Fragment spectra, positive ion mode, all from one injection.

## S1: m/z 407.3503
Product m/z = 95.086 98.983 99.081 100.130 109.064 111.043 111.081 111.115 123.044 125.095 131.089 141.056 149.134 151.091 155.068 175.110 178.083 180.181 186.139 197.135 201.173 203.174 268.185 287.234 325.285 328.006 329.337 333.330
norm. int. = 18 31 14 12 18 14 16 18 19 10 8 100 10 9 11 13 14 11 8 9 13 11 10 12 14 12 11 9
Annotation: Low-mass fragments fit 149.134 C11H17+, 95.086 C7H11+. Retention time: 8.8 min.

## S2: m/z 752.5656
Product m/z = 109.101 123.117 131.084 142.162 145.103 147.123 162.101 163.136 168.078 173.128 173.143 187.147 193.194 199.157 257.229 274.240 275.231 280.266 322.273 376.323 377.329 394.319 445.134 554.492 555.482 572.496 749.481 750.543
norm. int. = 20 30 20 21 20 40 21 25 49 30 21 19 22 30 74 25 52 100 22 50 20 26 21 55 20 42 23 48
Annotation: Likely the lipid HexCer 37:4;O3 (C43H77NO9, [M+H]+). This scan alone may not settle the call. Confidence 0.85. Retention time: 8.9 min.
Peak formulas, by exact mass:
  554.492: C37H64NO2+ (C6H14O7 lost)
  394.319: C20H44NO6+
  376.323: C24H42NO2+
  322.273: C20H36NO2+
  280.266: C18H34NO+
  274.240: C15H32NO3+
  193.194: C14H25+
  187.147: C14H19+
  123.117: C9H15+
  109.101: C8H13+

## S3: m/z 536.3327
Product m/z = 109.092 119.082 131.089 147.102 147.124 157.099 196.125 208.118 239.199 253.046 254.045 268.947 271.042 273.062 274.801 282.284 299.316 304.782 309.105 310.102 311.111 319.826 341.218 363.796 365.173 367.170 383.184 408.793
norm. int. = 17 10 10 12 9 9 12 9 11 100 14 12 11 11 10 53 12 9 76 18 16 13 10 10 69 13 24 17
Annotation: Candidate ion formulas, none certain: C24H52NNaO8P+ (72% of fragment height). Low-mass fragments fit 147.124 C5H15N4O+. Retention time: 8.9 min.

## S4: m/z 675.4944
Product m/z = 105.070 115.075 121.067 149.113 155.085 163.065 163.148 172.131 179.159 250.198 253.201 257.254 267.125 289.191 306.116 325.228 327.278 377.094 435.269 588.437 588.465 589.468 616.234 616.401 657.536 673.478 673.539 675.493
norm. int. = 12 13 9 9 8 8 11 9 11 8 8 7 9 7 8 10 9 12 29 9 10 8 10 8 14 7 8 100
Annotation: Tentative composition C37H68N2NaO7+. This ion alone may not settle the call. Confidence 0.68. Retention time: 9.2 min.
Peak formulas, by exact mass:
  675.493: C37H68N2NaO7+ precursor
  435.269: C23H40NaO6+
  163.148: C12H19+
  155.085: C12H11+
  115.075: C6H11O2+
  105.070: C8H9+

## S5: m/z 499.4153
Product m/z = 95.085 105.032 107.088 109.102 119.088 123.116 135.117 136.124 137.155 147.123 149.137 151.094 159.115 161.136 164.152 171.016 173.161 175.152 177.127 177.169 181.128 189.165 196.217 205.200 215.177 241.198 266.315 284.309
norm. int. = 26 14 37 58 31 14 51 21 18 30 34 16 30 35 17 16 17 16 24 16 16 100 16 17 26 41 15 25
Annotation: Tentative composition C33H55O3+. Much of the strong signal is not assigned to this ion. Retention time: 9.2 min.

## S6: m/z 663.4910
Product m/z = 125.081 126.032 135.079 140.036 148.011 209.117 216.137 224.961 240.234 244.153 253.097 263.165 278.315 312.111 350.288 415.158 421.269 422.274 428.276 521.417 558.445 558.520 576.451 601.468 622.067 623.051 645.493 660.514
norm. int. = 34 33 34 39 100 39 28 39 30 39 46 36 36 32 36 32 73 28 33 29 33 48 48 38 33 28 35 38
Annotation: Tentative composition C36H68N2NaO7+. This ion alone may not settle the call. Confidence 0.73. Retention time: 9.3 min.
Peak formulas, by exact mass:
  421.269: C21H38N2NaO5+
  350.288: C18H40NO5+
  263.165: C16H23O3+
  240.234: C15H30NO+
  209.117: C12H17O3+

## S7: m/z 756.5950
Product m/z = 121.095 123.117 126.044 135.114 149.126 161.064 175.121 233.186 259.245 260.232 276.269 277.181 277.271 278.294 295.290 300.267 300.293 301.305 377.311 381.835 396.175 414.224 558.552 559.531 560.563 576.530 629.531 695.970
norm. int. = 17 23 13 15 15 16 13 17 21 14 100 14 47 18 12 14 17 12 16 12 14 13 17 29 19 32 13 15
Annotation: Tentative composition C43H82NO9+. Retention time: 9.3 min.

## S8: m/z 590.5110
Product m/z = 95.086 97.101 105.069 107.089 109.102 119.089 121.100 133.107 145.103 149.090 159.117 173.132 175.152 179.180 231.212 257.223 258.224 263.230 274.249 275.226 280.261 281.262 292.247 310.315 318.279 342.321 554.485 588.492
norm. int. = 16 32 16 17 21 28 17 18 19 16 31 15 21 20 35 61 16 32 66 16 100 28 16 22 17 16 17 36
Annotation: Tentative composition C37H68NO4+. This scan alone may not settle the call. Retention time: 9.4 min.

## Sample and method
Sample origin: Oculina patagonica
Mass spectrometer: maXis
Sample metadata: setting: 28 °C; material: coral tissue; method: C18 reversed phase, ESI positive, maXis Q-TOF; treatment: uninfected control
Dataset: Metabolomes from O. patagonica - V. mediterranei - V. coralliilyticus co-cultures
